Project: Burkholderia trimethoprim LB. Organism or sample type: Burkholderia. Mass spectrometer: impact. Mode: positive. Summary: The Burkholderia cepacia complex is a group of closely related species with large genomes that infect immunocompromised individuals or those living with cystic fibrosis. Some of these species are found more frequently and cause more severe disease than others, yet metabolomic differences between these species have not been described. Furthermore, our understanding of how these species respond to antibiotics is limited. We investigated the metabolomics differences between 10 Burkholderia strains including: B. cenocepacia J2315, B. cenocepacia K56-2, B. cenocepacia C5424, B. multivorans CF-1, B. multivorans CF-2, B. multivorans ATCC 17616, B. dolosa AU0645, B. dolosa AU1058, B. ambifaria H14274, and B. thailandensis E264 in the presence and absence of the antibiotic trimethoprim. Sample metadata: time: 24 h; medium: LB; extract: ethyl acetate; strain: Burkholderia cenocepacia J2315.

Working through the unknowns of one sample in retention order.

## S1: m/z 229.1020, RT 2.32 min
70.066/6%[C4H8N+] 125.072/34%[C6H9N2O+]
153.103/4%[C8H13N2O+ loss of C2H4OS] 181.098/100%[C9H13N2O2+ loss of CH4S]
182.100/9% 229.102/10%[precursor]
Call: [M+H]+ of C10H16N2O2S; a weak lead is cyclo(methionylpropyl), CSCCC1NC(=O)C2CCCN2C1=O or something close to it. Estimated probability 0.60.
Chance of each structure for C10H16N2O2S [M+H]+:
  0.60 cyclo(methionylpropyl), CSCCC1NC(=O)C2CCCN2C1=O
  0.40 something else

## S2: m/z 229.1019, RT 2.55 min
70.066/6%[C4H8N+] 84.045/4%[C4H6NO+]
125.072/32%[C6H9N2O+] 153.103/7%[C8H13N2O+ loss of C2H4OS]
181.098/100%[C9H13N2O2+ loss of CH4S] 182.101/9%
229.102/11%[precursor]
Call: [M+H]+ of C10H16N2O2S; a weak lead is cyclo(methionylpropyl), CSCCC1NC(=O)C2CCCN2C1=O or something close to it. Estimated probability 0.60.
Chance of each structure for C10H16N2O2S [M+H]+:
  0.60 cyclo(methionylpropyl), CSCCC1NC(=O)C2CCCN2C1=O
  0.40 something else

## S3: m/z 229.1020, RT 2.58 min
70.065/4%[C4H8N+] 84.045/4%[C4H6NO+]
125.072/34%[C6H9N2O+] 153.103/7%[C8H13N2O+ loss of C2H4OS]
181.098/100%[C9H13N2O2+ loss of CH4S] 182.101/9%
229.101/10%[precursor]
Call: [M+H]+ of C10H16N2O2S; a weak lead is cyclo(methionylpropyl), CSCCC1NC(=O)C2CCCN2C1=O or something close to it. Estimated probability 0.60.
Chance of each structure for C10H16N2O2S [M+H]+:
  0.60 cyclo(methionylpropyl), CSCCC1NC(=O)C2CCCN2C1=O
  0.40 something else

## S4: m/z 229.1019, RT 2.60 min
70.065/7%[C4H8N+] 125.072/32%[C6H9N2O+]
153.104/5%[C8H13N2O+ loss of C2H4OS] 181.098/100%[C9H13N2O2+ loss of CH4S]
182.102/10% 229.100/11%[precursor]
Call: [M+H]+ of C10H16N2O2S; a weak lead is cyclo(methionylpropyl), CSCCC1NC(=O)C2CCCN2C1=O or something close to it. Estimated probability 0.60.
Chance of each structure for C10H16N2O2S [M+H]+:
  0.60 cyclo(methionylpropyl), CSCCC1NC(=O)C2CCCN2C1=O
  0.40 something else

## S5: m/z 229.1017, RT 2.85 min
70.066/6%[C4H8N+] 125.072/34%[C6H9N2O+]
153.103/6%[C8H13N2O+ loss of C2H4OS] 181.098/100%[C9H13N2O2+ loss of CH4S]
182.101/10% 229.102/7%[precursor]
Call: [M+H]+ of C10H16N2O2S; a weak lead is cyclo(methionylpropyl), CSCCC1NC(=O)C2CCCN2C1=O or something close to it. Estimated probability 0.60.
Chance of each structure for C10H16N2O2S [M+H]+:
  0.60 cyclo(methionylpropyl), CSCCC1NC(=O)C2CCCN2C1=O
  0.40 something else

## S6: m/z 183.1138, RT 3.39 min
86.097/10%[C5H12N+ loss of C4H3NO2] 98.097/7%[C6H12N+ loss of C3H3NO2]
99.056/10%[C4H7N2O+ loss of C5H8O] 112.064/7%
115.054/6% 127.123/41%[C7H15N2+ loss of C2O2]
138.128/4% 155.119/100%[C8H15N2O+ loss of CO]
156.120/6% 183.113/28%[precursor]
Call: Likely formula C9H14N2O2 ([M+H]+, ion C9H15N2O2+). Estimated probability 0.79.
Chance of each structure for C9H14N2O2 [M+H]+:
  0.25 Cyclo(dehydroala-Leu), C=C1NC(=O)C(CC(C)C)NC1=O
  0.04 Brevibactin B, CC=C1NC(=O)C(C(C)C)NC1=O
  0.71 something else

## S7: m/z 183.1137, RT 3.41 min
86.097/12%[C5H12N+ loss of C4H3NO2] 98.097/7%[C6H12N+ loss of C3H3NO2]
99.055/8%[C4H7N2O+ loss of C5H8O] 112.064/10%
115.055/9% 127.124/39%[C7H15N2+ loss of C2O2]
128.126/6% 138.129/4%
155.119/100%[C8H15N2O+ loss of CO] 156.123/11%
183.113/29%[precursor]
Call: Likely formula C9H14N2O2 ([M+H]+, ion C9H15N2O2+). Estimated probability 0.79.
Chance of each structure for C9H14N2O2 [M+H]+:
  0.25 Cyclo(dehydroala-Leu), C=C1NC(=O)C(CC(C)C)NC1=O
  0.04 Brevibactin B, CC=C1NC(=O)C(C(C)C)NC1=O
  0.71 something else

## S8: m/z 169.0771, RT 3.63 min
115.054/16%[C9H7+ loss of C2H2N2] 142.067/5%[C10H8N+ loss of HCN]
169.077/100%[precursor]
Call: [M+H]+ of C11H8N2; best candidate, uncertain: Norharman, c1ccc2c(c1)[nH]c1cnccc12. Estimated probability 0.54.
Chance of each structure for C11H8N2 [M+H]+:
  0.54 Norharman, c1ccc2c(c1)[nH]c1cnccc12
  0.04 Carboline, c1ccc2c(c1)[nH]c1ncccc12
  0.42 something else

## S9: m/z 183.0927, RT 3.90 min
70.066/4% 91.055/6%[C7H7+ loss of C5H4N2]
103.055/3%[C8H7+ loss of C4H4N2] 115.055/20%[C9H7+ loss of C3H4N2]
142.065/5%[C10H8N+ loss of C2H3N] 151.047/4%
160.053/3% 168.069/5%
183.092/100%[precursor]
Call: Likely Harman, Cc1nccc2c1[nH]c1ccccc12 (C12H10N2, [M+H]+). Estimated probability 0.89.
Chance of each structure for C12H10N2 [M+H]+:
  0.89 Harman, Cc1nccc2c1[nH]c1ccccc12
  0.11 something else

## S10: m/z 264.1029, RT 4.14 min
91.054/11%[C7H7+] 120.082/13%
199.063/18% 264.103/100%[precursor]
Call: Best ion formula, uncertain: C17H14NO2+. Estimated probability 0.73.

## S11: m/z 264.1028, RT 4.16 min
70.065/13% 91.055/14%[C7H7+]
120.081/11% 199.063/17%
264.103/100%[precursor]
Call: Best ion formula, uncertain: C17H14NO2+. Estimated probability 0.63.

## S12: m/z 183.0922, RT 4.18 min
91.055/3%[C7H7+ loss of C5H4N2] 103.054/1%[C8H7+ loss of C4H4N2]
115.055/22%[C9H7+ loss of C3H4N2] 116.057/2%
142.043/1% 142.066/5%[C10H8N+ loss of C2H3N]
151.048/2% 160.052/2%
168.069/4% 183.092/100%[precursor]
Call: Likely Harman, Cc1nccc2c1[nH]c1ccccc12 (C12H10N2, [M+H]+). Class: Harmala alkaloids. Estimated probability 0.90.
Chance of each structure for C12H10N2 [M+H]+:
  0.90 Harman, Cc1nccc2c1[nH]c1ccccc12
  0.10 something else

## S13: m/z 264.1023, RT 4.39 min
91.055/17%[C7H7+] 118.040/13%
120.081/14% 151.046/11%
160.052/15% 199.064/16%
264.103/100%[precursor]
Call: Best ion formula, uncertain: C17H14NO2+. This scan alone may not settle the call. Estimated probability 0.69.

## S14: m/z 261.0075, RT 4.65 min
91.055/11%[C7H7+] 120.081/5%
123.027/15%[C7H7S+] 124.035/15%
125.042/8%[C7H9S+] 138.051/16%
151.022/7%[C8H7OS+] 156.007/13%
171.030/19%[C8H11S2+ loss of C2H2O2S] 184.002/23%
185.007/8% 198.989/11%[C8H7O2S2+ loss of C2H6S]
199.025/64%[C9H11OS2+ loss of CH2OS] 200.027/6%
211.996/61% 213.004/26%[C9H9O2S2+ loss of CH4S]
214.012/10% 217.077/81%
218.081/8% 219.092/20%
227.020/53%[C10H11O2S2+ loss of H2S] 228.025/7%
230.961/40%[C8H7O2S3+ loss of C2H6] 245.985/33%
261.008/100%[precursor]
Call: Likely formula C10H12O2S3 ([M+H]+, ion C10H13O2S3+). Estimated probability 0.96.
Chance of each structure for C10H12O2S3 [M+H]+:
  0.30 CSC1=C(C)C(=O)C(SC)=C(SC)C1=O
  0.03 CSC1=C(C)C(SC)=C(SC)C(=O)C1=O (in silico)
  0.67 something else

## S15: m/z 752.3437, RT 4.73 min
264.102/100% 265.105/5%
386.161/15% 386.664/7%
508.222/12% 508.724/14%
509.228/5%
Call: Likely formula C35H51N7O8S ([M+Na]+, ion C35H51N7NaO8S+). Class: Carboxylic acids and derivatives. This ion alone may not settle the call. Estimated probability 0.90.

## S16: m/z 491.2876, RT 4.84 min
70.065/23%[C4H8N+] 136.075/25%[C8H10NO+]
229.155/100%[C11H21N2O3+] 230.158/14%
235.145/6%[C13H19N2O2+] 245.130/10%[C14H17N2O2+]
263.139/5%
Call: [M+H]+ of C25H38N4O6; a weak lead is tyrosyl-l-valyl-l-prolyl-l-leucine, CC(C)CC(NC(=O)C1CCCN1C(=O)C(NC(=O)C(N)Cc1ccc(O)cc1)C(C)C)C(=O)O or something close to it. Estimated probability 0.52.
Chance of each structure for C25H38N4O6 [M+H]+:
  0.39 tyrosyl-l-valyl-l-prolyl-l-leucine, CC(C)CC(NC(=O)C1CCCN1C(=O)C(NC(=O)C(N)Cc1ccc(O)cc1)C(C)C)C(=O)O
  0.04 CCC(C)C(NC(=O)C1CCCN1C(=O)C(NC(=O)C(N)Cc1ccc(O)cc1)C(C)C)C(=O)O (in silico)
  0.57 something else
